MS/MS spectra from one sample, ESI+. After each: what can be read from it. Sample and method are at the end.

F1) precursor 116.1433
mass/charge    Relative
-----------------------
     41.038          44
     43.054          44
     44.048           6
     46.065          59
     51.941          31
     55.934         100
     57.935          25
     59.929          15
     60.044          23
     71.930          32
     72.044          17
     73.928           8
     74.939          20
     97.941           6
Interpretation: C7H18N+; most likely C7H17N as [M+H]+. No structure assigned. Some main peaks are unassigned, so the spectrum may be mixed.

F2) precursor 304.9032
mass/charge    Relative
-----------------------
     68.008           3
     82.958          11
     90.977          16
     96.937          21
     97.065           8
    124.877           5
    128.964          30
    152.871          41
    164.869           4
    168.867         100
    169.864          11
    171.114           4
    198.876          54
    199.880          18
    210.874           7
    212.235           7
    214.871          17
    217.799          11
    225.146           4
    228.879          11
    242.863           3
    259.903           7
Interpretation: Reads as inorganic or metal-containing ion.

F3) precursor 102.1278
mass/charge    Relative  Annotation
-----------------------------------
     41.039          22 C3H5+ (C3H11N lost)
     44.050           9 C2H6N+ (C4H10 lost)
     46.065          69 C2H8N+ (C4H8 lost)
     57.070           7 C4H9+ (C2H7N lost)
     58.065         100 C3H8N+ (C3H8 lost)
     72.081          16 C4H10N+ (C2H6 lost)
     74.059           4
     74.097          56 C4H12N+ (C2H4 lost)
    102.128          65 C6H16N+ precursor
Interpretation: Likely Triethylamine, CCN(CC)CC (C6H15N, [M+H]+). Likely class: Organonitrogen compounds.
Structure candidates for C6H15N [M+H]+, most likely first: Triethylamine, CCN(CC)CC 0.80 | not listed 0.20

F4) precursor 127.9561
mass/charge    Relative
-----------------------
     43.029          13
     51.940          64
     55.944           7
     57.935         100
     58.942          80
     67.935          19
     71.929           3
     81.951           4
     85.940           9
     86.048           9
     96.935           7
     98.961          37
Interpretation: Reads as inorganic or metal-containing ion.

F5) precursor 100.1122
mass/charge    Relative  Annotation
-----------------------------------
     41.039          46 C3H5+ (C3H9N lost)
     44.050          77 C2H6N+ (C4H8 lost)
     55.054          95 C4H7+ (C2H7N lost)
     55.935          33
     58.029         100
     58.065           5 C3H8N+ (C3H6 lost)
     71.929          53
     72.080          26 C4H10N+ (C2H4 lost)
     72.937          10
     82.064           4
     83.084          12
     98.059          21
    100.112          28 C6H14N+ precursor
Interpretation: C6H14N+; most likely C6H13N as [M+H]+. No structure assigned.
Structure candidates for C6H13N [M+H]+, most likely first: CC1CCCCN1 0.13 | Cyclohexylamine, NC1CCCCC1 0.06 | 2,5-dimethylpyrrolidine, CC1CCC(C)N1 0.03 | not listed 0.78

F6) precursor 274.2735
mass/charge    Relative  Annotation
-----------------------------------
     43.055           6     C3H7+
     57.070           7     C4H9+
     70.065           8    C4H8N+
     85.102          10    C6H13+
     88.074           9
    106.085           8 C4H12NO2+
    144.994           6
    164.874           6
    165.875           7
    166.871           4
    168.881           6
    169.191           1
    172.857           2
    218.861           2
    254.152           2
    256.264          18 C16H34NO+ (H2O lost)
    274.273         100 C16H36NO2+ precursor
Interpretation: [M+H]+ of C16H35NO2; a weak lead is Lauryldiethanolamine, CCCCCCCCCCCCN(CCO)CCO or something close to it.
Structure candidates, most likely first: Lauryldiethanolamine, CCCCCCCCCCCCN(CCO)CCO as [M+H]+ 0.33 | Palmitic acid, CCCCCCCCCCCCCCCC(=O)O as [M+NH4]+ 0.12 | not listed 0.55

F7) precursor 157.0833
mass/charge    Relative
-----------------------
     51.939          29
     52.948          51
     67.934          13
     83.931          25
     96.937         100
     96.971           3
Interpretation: Reads as inorganic or metal-containing ion.

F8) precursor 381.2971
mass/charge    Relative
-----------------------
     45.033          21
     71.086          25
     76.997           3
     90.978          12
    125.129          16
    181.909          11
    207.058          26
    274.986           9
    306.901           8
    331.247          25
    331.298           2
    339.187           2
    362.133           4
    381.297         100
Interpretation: Fragments with one fitting formula: 71.086 C5H11+, 45.033 C2H5O+.

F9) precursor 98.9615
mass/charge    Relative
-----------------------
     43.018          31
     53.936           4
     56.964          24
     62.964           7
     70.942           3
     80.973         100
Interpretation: Reads as inorganic or metal-containing ion.

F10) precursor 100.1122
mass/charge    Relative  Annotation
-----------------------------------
     41.039          13 C3H5+ (C3H9N lost)
     44.050          93 C2H6N+ (C4H8 lost)
     53.039           7 C4H5+ (C2H9N lost)
     55.055          96 C4H7+ (C2H7N lost)
     55.934           9
     58.029         100
     58.063           5
     69.032           8
     70.064           8
     71.929          20
     72.080          36 C4H10N+ (C2H4 lost)
     72.936          20
     81.934           8
     83.087          11
    100.113          53 C6H14N+ precursor
Interpretation: C6H14N+; most likely C6H13N as [M+H]+. No structure assigned.
Structure candidates for C6H13N [M+H]+, most likely first: CC1CCCCN1 0.13 | Cyclohexylamine, NC1CCCCC1 0.06 | 2,5-dimethylpyrrolidine, CC1CCC(C)N1 0.03 | not listed 0.78

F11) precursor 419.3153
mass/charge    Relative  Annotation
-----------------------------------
     43.055          21     C3H7+
     47.068           4
     57.069          73     C4H9+
     58.073           8
     64.978          11
     71.086         100    C5H11+
     85.101          42    C6H13+
     86.105           7
    149.023          98   C8H5O3+
    164.078           8
    164.097           4
    167.029           6
    175.109           4
    190.823           7
    195.914           6
    233.923           4
    239.079           4
    265.249          10
    281.853           5
    324.841           7
    336.944           9
    368.801           9
Interpretation: [M+H]+ of C26H42O4; a weak lead is Diisononyl phthalate, CC(C)CCCCCCOC(=O)c1ccccc1C(=O)OCCCCCCC(C)C or something close to it. Likely class: Benzene and substituted derivatives.
Structure candidates for C26H42O4 [M+H]+, most likely first: Diisononyl phthalate, CC(C)CCCCCCOC(=O)c1ccccc1C(=O)OCCCCCCC(C)C 0.68 | Bis(3,5,5-trimethylhexyl) phthalate, CC(CCOC(=O)c1ccccc1C(=O)OCCC(C)CC(C)(C)C)CC(C)(C)C 0.08 | not listed 0.24

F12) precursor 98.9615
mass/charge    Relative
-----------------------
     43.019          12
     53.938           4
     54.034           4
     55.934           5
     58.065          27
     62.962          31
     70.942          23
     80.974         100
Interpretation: Reads as inorganic or metal-containing ion.

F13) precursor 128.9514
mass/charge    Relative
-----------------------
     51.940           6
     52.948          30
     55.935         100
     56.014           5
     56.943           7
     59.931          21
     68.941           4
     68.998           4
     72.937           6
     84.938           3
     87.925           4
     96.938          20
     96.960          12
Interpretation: Reads as inorganic or metal-containing ion.

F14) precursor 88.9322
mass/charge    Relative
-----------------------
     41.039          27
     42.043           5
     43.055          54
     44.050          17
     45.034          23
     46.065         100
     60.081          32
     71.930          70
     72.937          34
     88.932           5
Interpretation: Likely iron adduct ion: FeHO2+.

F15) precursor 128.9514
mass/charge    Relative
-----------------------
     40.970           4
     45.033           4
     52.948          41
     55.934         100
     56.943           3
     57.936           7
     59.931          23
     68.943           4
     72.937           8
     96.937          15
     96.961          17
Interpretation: Reads as inorganic or metal-containing ion.

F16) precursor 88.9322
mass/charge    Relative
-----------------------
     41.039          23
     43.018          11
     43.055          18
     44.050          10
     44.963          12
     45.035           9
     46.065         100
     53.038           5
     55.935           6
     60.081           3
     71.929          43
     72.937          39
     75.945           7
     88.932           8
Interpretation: Likely iron adduct ion: FeHO2+.

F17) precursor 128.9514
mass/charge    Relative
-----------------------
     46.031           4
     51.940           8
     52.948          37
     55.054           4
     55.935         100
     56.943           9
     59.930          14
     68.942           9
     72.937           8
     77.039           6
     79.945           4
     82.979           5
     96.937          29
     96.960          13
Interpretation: Reads as inorganic or metal-containing ion.

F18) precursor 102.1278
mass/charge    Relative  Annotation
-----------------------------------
     41.039          11 C3H5+ (C3H11N lost)
     44.050          25 C2H6N+ (C4H10 lost)
     46.065          72 C2H8N+ (C4H8 lost)
     57.069           6 C4H9+ (C2H7N lost)
     58.065         100 C3H8N+ (C3H8 lost)
     60.080           4
     72.081          34 C4H10N+ (C2H6 lost)
     72.938           5
     74.096          66 C4H12N+ (C2H4 lost)
     84.937           6
    102.128          66 C6H16N+ precursor
Interpretation: Likely Triethylamine, CCN(CC)CC (C6H15N, [M+H]+). Likely class: Organonitrogen compounds.
Structure candidates for C6H15N [M+H]+, most likely first: Triethylamine, CCN(CC)CC 0.80 | not listed 0.20

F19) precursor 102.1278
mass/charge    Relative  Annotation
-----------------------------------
     41.038           7 C3H5+ (C3H11N lost)
     44.050          17 C2H6N+ (C4H10 lost)
     46.065          50 C2H8N+ (C4H8 lost)
     57.069           6 C4H9+ (C2H7N lost)
     58.065         100 C3H8N+ (C3H8 lost)
     59.067           3
     72.081          19 C4H10N+ (C2H6 lost)
     73.936           5
     74.097          52 C4H12N+ (C2H4 lost)
    102.127          51 C6H16N+ precursor
Interpretation: Likely Triethylamine, CCN(CC)CC (C6H15N, [M+H]+). Likely class: Organonitrogen compounds.
Structure candidates for C6H15N [M+H]+, most likely first: Triethylamine, CCN(CC)CC 0.80 | not listed 0.20

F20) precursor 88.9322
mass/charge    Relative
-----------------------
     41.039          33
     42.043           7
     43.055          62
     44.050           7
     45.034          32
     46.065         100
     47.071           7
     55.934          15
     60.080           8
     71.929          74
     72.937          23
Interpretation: Likely iron adduct ion: FeHO2+.

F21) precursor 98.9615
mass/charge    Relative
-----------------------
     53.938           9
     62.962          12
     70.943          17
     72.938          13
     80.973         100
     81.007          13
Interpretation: Reads as inorganic or metal-containing ion.

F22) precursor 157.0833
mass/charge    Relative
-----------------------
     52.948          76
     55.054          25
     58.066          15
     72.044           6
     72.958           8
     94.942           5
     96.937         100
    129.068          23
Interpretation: Reads as inorganic or metal-containing ion.

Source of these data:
Source: Homo sapiens
Mass spectrometer: 6545 Q-TOF LC/MS
Study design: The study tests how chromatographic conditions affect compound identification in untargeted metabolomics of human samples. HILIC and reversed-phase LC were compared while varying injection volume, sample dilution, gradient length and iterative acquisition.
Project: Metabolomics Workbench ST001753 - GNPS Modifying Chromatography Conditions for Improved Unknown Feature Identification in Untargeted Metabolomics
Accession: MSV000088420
